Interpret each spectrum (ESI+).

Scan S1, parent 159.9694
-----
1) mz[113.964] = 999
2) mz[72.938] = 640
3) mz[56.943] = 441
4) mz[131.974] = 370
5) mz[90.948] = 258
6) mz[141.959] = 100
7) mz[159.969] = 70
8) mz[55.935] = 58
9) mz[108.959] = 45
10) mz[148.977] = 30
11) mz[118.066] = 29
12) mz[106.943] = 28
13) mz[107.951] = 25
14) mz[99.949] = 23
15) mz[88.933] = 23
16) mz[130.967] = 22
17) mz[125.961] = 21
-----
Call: Likely inorganic or metal-containing ion. Estimated probability 0.80. RT = 1029 s

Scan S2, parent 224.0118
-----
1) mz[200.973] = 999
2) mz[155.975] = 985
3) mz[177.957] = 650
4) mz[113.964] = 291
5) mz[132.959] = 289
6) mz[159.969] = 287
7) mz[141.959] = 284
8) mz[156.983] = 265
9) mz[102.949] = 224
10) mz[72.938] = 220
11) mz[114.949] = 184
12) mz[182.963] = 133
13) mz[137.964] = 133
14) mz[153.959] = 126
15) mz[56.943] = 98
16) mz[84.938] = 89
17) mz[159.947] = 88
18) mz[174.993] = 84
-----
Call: Likely inorganic or metal-containing ion. Estimated probability 0.80. RT = 1030 s

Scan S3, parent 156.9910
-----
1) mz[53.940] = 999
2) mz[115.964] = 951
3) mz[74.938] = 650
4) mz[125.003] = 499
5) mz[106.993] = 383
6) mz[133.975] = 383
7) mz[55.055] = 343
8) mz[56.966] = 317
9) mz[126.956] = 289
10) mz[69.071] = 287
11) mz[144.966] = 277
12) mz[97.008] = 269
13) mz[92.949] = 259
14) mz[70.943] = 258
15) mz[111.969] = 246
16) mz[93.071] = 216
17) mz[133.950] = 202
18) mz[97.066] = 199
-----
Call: Likely inorganic or metal-containing ion. Estimated probability 0.80. RT = 1032 s

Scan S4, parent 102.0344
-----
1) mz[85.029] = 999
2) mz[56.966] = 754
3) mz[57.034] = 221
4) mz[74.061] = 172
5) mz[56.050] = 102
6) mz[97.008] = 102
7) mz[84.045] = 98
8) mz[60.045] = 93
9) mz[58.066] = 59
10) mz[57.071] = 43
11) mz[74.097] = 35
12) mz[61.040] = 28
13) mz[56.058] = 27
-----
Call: Formula: undetermined. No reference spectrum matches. RT = 1032 s

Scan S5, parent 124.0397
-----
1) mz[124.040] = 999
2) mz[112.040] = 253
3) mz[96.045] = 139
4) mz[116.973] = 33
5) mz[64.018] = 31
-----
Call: C6H6NO2+; most likely C6H5NO2 as [M+H]+. No structure assigned. A better scan would help confirm this. Estimated probability 0.76. RT = 1032 s.
Peak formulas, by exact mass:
- 64.018 C4H2N+ loss of C2H4O2
- 96.045 C5H6NO+ loss of CO
- 124.040 C6H6NO2+ (precursor)
Chance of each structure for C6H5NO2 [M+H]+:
- 0.09 Picolinic acid, O=C(O)c1ccccn1
- 0.03 5-hydroxypyridine-2-carbaldehyde, O=Cc1ccc(O)cn1
- 0.88 something else

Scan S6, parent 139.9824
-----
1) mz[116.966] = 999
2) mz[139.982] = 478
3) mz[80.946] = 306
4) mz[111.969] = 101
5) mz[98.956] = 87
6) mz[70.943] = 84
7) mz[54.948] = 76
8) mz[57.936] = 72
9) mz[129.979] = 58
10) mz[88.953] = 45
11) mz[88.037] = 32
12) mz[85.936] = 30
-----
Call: Likely inorganic or metal-containing ion. Estimated probability 0.80. RT = 1035 s

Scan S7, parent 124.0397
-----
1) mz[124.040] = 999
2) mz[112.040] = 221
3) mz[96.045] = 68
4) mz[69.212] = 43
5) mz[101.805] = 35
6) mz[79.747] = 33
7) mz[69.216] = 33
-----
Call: Composition C6H6NO2+; not identified further. Estimated probability 0.98. RT = 1038 s.
Peak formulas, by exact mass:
- 96.045 C5H6NO+ loss of CO
- 124.040 C6H6NO2+ (precursor)
Chance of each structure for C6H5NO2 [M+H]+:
- 0.05 5-hydroxypyridine-2-carbaldehyde, O=Cc1ccc(O)cn1
- 0.04 3-hydroxypyridine-2-carbaldehyde, O=Cc1ncccc1O
- 0.04 4-oxo-1H-pyridine-2-carbaldehyde, O=Cc1cc(=O)cc[nH]1
- 0.04 [1,3]dioxolo[4,5-b]pyridine, c1cnc2c(c1)OCO2
- 0.83 something else

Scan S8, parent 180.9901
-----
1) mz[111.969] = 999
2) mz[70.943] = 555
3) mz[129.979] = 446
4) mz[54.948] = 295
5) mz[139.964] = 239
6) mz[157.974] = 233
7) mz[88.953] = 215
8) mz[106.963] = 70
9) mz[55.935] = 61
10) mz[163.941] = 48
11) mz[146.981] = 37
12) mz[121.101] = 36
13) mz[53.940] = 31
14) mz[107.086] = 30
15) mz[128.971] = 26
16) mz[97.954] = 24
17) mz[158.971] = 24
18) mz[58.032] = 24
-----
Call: Likely inorganic or metal-containing ion. Estimated probability 0.80. RT = 1039 s

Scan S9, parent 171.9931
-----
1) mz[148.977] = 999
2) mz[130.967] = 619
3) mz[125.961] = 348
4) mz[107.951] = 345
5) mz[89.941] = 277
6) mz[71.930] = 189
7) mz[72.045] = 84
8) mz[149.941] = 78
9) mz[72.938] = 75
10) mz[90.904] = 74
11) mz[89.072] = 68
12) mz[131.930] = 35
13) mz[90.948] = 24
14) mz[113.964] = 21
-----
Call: Likely inorganic or metal-containing ion. Estimated probability 0.80. RT = 1041 s

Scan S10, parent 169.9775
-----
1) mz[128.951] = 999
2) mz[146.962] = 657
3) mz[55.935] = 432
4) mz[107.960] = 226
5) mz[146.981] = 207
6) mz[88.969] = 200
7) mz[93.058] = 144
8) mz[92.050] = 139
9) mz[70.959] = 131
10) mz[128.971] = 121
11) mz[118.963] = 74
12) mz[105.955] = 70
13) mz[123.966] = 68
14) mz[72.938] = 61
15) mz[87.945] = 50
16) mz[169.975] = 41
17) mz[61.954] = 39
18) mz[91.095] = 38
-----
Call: Likely inorganic or metal-containing ion. Estimated probability 0.80. RT = 1041 s

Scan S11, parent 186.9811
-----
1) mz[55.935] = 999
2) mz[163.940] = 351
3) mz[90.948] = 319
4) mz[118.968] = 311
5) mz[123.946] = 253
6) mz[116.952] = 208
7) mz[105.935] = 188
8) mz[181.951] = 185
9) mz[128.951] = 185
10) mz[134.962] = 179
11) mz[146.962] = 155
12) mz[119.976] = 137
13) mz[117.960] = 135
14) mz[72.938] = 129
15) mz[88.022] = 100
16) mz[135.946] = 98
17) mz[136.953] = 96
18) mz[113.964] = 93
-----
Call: Likely inorganic or metal-containing ion. Estimated probability 0.80. RT = 1042 s

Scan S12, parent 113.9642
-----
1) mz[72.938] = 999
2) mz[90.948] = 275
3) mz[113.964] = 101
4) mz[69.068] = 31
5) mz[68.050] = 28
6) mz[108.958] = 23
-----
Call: Probably not a sample metabolite as such: iron adduct ion, FeC2H4NO+. Estimated probability 0.97. RT = 1050 s

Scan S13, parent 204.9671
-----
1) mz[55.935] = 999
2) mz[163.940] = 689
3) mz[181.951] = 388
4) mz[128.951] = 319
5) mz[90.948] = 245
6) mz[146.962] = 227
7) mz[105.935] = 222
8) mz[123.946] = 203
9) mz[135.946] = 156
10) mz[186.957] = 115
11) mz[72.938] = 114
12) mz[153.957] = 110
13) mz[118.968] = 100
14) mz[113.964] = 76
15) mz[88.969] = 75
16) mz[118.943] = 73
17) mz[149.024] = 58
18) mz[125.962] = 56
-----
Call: Likely inorganic or metal-containing ion. Estimated probability 0.80. RT = 1051 s

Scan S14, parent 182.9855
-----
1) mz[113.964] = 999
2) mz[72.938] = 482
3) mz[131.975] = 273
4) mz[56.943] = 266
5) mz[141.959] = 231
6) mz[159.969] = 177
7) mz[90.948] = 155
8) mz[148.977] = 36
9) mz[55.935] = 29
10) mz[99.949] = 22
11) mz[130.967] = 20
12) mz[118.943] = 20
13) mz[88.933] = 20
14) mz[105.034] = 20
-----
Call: Likely inorganic or metal-containing ion. Estimated probability 0.80. RT = 1053 s

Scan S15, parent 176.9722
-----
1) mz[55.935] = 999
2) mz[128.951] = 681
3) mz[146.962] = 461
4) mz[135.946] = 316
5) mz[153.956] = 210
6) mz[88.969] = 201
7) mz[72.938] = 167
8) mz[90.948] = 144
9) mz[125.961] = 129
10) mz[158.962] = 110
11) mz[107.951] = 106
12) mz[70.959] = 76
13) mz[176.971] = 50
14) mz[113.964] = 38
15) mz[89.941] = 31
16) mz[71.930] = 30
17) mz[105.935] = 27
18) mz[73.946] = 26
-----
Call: Likely inorganic or metal-containing ion. Estimated probability 0.80. RT = 1056 s

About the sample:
Acquired on: Q Exactive
Study design: Mouse serum was profiled by metabolomics to see effects of prebiotic feeding for 3 weeks or a 3-day antibiotic treatment.
Sample: run type: pooled QC
Title: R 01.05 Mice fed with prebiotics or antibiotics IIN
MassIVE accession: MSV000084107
